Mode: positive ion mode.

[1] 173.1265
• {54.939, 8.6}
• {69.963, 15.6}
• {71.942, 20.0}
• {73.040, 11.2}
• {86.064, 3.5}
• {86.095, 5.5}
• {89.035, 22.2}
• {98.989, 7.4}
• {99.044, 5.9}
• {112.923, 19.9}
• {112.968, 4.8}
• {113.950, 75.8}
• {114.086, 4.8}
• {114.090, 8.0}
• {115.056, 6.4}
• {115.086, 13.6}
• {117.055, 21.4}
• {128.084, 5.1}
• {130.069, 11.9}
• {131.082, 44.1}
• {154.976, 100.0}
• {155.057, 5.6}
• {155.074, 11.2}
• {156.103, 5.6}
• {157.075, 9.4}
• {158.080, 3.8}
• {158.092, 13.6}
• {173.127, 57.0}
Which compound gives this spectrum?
No formula scored well. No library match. Elutes at 8 s.

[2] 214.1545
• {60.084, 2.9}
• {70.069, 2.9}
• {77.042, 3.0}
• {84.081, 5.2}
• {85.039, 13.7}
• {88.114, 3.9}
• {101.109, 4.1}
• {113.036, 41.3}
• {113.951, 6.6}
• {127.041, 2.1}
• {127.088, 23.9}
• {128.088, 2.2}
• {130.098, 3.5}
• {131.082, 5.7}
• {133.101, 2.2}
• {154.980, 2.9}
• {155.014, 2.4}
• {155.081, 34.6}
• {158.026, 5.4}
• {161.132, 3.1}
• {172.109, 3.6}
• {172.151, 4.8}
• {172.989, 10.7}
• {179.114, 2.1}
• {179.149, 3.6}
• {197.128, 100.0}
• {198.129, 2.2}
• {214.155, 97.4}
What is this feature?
Losses from the precursor: NH3 to 197.128, C3H9N to 155.081. Likely formula C10H19N3O2 ([M+H]+, ion C10H20N3O2+). A better scan would help confirm this. (p = 0.76). Elutes at 9 s.

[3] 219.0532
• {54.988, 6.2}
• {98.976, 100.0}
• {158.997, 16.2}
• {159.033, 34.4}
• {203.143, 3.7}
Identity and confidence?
Likely metal adduct ion. (p = 0.60). Elutes at 9 s.

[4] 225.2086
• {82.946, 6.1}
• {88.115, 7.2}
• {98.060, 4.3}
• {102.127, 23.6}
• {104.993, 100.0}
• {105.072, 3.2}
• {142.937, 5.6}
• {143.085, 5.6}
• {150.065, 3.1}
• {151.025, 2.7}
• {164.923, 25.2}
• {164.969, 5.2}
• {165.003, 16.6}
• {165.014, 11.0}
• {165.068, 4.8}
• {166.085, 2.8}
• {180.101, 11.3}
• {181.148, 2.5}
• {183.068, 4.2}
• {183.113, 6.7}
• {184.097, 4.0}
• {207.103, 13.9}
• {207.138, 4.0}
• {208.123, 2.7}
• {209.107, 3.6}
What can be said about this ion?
Fragments with one fitting formula: 102.127 C6H16N+. No formula scored well. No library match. Elutes at 22 s.

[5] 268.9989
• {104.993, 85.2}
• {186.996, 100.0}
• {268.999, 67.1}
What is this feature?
Probably not a sample metabolite as such: salt cluster ion, C6H9O6Na4+. A better scan would help confirm this. (p = 0.95). Elutes at 23 s.

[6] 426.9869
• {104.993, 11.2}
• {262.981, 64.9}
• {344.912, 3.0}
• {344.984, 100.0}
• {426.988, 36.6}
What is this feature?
Likely inorganic or metal-containing ion. (p = 0.80). Elutes at 23 s.

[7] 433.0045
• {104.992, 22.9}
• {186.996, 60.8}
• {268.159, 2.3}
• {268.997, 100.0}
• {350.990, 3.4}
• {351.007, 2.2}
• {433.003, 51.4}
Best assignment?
Probably not a sample metabolite as such: salt cluster ion, C10H15O10Na6+. (p = 0.83). Elutes at 24 s.

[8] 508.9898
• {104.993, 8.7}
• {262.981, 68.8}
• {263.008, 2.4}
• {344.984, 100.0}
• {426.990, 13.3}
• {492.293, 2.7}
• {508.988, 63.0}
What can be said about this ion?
Likely inorganic or metal-containing ion. (p = 0.80). Elutes at 24 s.

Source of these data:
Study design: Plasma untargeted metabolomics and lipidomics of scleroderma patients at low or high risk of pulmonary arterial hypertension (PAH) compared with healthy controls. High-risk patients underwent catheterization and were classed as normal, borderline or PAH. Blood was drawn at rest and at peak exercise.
Run type: standard
Method: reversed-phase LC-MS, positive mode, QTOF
Material: lipid standards
Study: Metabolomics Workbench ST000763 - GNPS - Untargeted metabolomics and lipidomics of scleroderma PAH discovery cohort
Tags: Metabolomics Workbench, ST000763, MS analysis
